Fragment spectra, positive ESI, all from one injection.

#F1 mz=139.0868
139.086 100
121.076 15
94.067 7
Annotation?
Tentative composition C7H11N2O+. Estimated probability 0.54. It comes off at 258 s.
Peaks:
94.067 = C6H8N+
121.076 = C7H9N2+
139.086 = C7H11N2O+ precursor
Chance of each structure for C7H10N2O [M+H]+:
2-amino-1-pyridin-3-ylethanol, NCC(O)c1cccnc1 (9%)
2-amino-1-pyridin-4-ylethanol, NCC(O)c1ccncc1 (9%)
ON1CNC2=CC=CCC21 (4%)
2,3,4,5-tetrahydro-1H-indazol-3-ol, OC1NNC2=C1CCC=C2 (4%)
N-[(Z)-(1-methyl-2-pyridinylidene)methyl]hydroxylamine, CN1C=CC=CC1=CNO (4%)
not listed (70%)

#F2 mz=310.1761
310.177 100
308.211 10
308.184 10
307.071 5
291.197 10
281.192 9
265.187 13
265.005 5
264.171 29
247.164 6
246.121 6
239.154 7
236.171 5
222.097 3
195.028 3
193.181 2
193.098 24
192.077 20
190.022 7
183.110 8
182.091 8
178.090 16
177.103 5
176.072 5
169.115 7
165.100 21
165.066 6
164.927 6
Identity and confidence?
Precursor loses CH2O2 to 264.171. Candidate ion formulas, none certain: C15H24N3O4+ (score 0.30, explains 49%). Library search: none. It comes off at 261 s.

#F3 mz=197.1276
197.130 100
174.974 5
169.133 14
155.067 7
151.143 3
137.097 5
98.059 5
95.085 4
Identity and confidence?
Tentative composition C10H17N2O2+. Estimated probability 0.50. It comes off at 263 s.
Peaks:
95.085 = C7H11+
98.059 = C5H8NO+
137.097 = C9H13O+
169.133 = C9H17N2O+
197.130 = C10H17N2O2+ precursor

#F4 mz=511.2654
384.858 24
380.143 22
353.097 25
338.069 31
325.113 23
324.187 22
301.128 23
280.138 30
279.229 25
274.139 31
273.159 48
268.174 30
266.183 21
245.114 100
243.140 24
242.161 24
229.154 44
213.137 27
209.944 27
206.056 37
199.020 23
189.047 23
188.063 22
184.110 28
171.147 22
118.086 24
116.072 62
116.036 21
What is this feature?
Low-mass fragments fit 118.086 C5H12NO2+, 116.072 C5H10NO2+. No formula scored well. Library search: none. It comes off at 265 s.

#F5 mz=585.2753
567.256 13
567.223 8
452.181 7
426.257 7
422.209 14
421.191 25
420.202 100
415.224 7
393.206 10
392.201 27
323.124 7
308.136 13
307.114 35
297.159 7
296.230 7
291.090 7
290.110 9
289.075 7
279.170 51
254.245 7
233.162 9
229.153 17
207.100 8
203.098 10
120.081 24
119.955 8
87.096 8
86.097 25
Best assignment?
Tentatively CSCCC(NC=O)C(=O)NC(CC(C)C)C(=O)NC(Cc1ccccc1)C(=O)NC(Cc1ccccc1)C(=O)O or a related isomer (C30H40N4O6S, [M+H]+). A better scan would help confirm this. Estimated probability 0.65. It comes off at 265 s.
Peaks:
86.097 = C5H12N+
120.081 = C8H10N+
229.153 = C11H21N2O3+
254.245 = C16H32NO+
290.110 = C14H16N3O4+
296.230 = C16H30N3O2+
567.256 = C30H39N4O5S+
Chance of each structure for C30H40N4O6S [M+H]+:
CSCCC(NC=O)C(=O)NC(CC(C)C)C(=O)NC(Cc1ccccc1)C(=O)NC(Cc1ccccc1)C(=O)O (65%)
not listed (35%)

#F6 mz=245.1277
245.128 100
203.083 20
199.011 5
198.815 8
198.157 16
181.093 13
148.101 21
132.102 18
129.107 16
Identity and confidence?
Tentative composition C14H17N2O2+. A better scan would help confirm this. It comes off at 268 s.

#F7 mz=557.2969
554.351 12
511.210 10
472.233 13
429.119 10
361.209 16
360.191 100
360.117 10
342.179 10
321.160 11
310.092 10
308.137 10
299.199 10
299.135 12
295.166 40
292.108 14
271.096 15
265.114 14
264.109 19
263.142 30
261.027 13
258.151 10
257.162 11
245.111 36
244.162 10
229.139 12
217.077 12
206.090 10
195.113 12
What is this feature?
Likely formula C29H40N4O7 ([M+H]+, ion C29H41N4O7+). A better scan would help confirm this. Estimated probability 0.72. It comes off at 270 s.
Peaks:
195.113 = C10H15N2O2+
258.151 = C16H20NO2+
264.109 = C10H18NO7+
265.114 = C8H17N4O6+
299.135 = C12H19N4O5+
308.137 = C18H18N3O2+
310.092 = C14H16NO7+
321.160 = C20H21N2O2+
342.179 = C19H24N3O3+
360.117 = C17H18N3O6+
472.233 = C26H34NO7+

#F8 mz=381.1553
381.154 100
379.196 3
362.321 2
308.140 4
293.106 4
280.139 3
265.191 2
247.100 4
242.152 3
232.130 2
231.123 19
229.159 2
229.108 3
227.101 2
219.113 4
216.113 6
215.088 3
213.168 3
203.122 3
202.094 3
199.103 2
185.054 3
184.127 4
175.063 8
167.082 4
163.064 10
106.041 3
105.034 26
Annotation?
Candidate ion formulas, none certain: C20H21N4O4+ (score 0.20, explains 88%). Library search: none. It comes off at 271 s.

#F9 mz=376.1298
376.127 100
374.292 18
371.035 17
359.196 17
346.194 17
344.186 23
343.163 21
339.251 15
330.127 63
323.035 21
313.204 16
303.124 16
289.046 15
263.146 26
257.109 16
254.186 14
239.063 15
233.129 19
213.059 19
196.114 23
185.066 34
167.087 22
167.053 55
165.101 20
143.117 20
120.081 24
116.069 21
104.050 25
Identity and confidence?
Precursor loses CH2O2 to 330.127. Candidate ion formulas, none certain: C18H22N3O4S+ (score 0.53, explains 69%). The first would be C18H21N3O4S as [M+H]+. Assuming C18H22N3O4S+: assigned ions: 330.127 C17H20N3O2S+, 257.109 C15H17N2S+, 233.129 C13H17N2O2+, 213.059 C10H13O3S+, 167.053 C9H11OS+, 165.101 C9H13N2O+, 143.117 C7H15N2O+, 120.081 C8H10N+, 116.069 C5H10NO2+, 104.050 C7H6N+. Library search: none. It comes off at 271 s.

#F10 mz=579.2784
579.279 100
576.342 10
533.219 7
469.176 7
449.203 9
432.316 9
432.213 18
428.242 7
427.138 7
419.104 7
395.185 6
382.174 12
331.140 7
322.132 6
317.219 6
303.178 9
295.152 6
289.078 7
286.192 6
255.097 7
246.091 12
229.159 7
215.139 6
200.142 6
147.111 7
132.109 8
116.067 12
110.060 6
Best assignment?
Tentative composition C29H40N4NaO7+. Another ion of the same compound would help confirm this. Estimated probability 0.65. It comes off at 273 s.
Peaks:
110.060 = C6H8NO+
147.111 = C6H15N2O2+
229.159 = C16H21O+
533.219 = C28H34N2NaO7+
579.279 = C29H40N4NaO7+ precursor

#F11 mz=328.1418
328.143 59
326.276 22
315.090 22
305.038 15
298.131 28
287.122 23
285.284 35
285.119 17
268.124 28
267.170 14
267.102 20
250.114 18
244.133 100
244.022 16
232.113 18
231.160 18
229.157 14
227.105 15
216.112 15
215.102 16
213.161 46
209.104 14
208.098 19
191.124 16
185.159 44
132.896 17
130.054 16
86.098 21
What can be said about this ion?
Precursor loses CH2O to 298.131, C2H4O2 to 268.124. Low-mass fragments fit 86.098 C5H12N+. Possible markers: 86.098 (leucine or isoleucine immonium). No formula scored well. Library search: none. It comes off at 275 s.

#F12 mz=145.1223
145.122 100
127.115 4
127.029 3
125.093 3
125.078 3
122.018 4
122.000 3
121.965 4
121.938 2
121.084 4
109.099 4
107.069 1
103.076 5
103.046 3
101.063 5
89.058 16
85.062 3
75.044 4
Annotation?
Likely formula C8H16O2 ([M+H]+, ion C8H17O2+). It comes off at 277 s.

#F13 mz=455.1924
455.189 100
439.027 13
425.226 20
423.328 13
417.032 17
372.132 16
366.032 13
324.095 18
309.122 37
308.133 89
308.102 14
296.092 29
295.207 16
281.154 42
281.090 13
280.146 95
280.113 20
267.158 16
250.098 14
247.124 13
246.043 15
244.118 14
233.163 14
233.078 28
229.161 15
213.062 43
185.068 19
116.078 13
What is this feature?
Candidate ion formulas, none certain: C23H27N4O6+ (score 0.13, explains 88%). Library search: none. It comes off at 280 s.

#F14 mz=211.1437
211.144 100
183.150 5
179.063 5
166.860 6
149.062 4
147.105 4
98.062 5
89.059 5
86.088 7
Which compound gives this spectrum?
Tentative composition C11H19N2O2+. It comes off at 282 s.

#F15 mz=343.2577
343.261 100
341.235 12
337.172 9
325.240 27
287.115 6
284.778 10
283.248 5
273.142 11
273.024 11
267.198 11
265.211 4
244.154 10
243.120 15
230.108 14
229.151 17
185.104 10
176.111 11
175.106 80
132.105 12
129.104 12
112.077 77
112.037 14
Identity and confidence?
Tentative composition C18H35N2O4+. A better scan would help confirm this. Estimated probability 0.71. It comes off at 283 s.
Peaks:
112.037 = C5H6NO2+
112.077 = C6H10NO+
175.106 = C7H15N2O3+
244.154 = C12H22NO4+
265.211 = C12H29N2O4+
267.198 = C16H27O3+
343.261 = C18H35N2O4+ precursor

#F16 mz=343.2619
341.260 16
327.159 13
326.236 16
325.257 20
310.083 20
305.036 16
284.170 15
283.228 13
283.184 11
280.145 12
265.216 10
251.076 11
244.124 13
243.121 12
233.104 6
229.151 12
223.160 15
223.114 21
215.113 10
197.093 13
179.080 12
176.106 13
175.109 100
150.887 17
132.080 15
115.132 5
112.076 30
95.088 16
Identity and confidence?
Tentative composition C18H35N2O4+. A better scan would help confirm this. It comes off at 284 s.

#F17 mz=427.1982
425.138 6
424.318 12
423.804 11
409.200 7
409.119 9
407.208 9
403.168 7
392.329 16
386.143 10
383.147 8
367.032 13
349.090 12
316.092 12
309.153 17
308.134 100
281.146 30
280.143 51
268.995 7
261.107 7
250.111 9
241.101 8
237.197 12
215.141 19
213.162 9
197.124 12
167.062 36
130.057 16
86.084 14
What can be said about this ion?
Likely formula C22H26N4O5 ([M+H]+, ion C22H27N4O5+). A better scan would help confirm this. Estimated probability 0.73. It comes off at 285 s.
Peaks:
167.062 = C11H7N2+
197.124 = C5H17N4O4+
213.162 = C16H21+
241.101 = C19H13+
280.143 = C17H18N3O+
281.146 = C14H21N2O4+
309.153 = C14H21N4O4+
316.092 = C15H14N3O5+
Chance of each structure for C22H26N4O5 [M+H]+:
CC(C)CC(NC(=O)c1cc2c(cn1)[nH]c1ccccc12)C(=O)NC(C(=O)O)C(C)O (5%)
CCC(C)C(NC(=O)c1cc2c(cn1)[nH]c1ccccc12)C(=O)NC(C(=O)O)C(C)O (5%)
not listed (90%)

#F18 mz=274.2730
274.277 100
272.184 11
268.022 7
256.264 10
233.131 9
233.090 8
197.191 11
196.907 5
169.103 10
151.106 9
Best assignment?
Tentative composition C16H36NO2+. A better scan would help confirm this. It comes off at 286 s.

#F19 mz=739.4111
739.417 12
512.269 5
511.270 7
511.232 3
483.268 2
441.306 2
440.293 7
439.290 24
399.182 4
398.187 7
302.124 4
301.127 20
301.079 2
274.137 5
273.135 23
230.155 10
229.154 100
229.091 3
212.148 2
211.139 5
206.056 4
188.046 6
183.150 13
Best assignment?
Likely formula C37H54N8O8 ([M+H]+, ion C37H55N8O8+). Estimated probability 0.81. It comes off at 288 s.
Peaks:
183.150 = C10H19N2O+
188.046 = C9H6N3O2+
739.417 = C37H55N8O8+ precursor

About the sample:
Species: Staphylococcus epidermidis
MS platform: maXis
Study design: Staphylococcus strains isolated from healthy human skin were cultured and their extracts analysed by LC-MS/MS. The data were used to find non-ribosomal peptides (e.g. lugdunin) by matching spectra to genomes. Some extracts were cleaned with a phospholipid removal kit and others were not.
Sample metadata: medium: Tryptic Soy Broth; setting: healthy human skin isolate; extract: methanol; material: bacterial culture supernatant extract
Title: Staphylococcus healthy skin isolates
Repository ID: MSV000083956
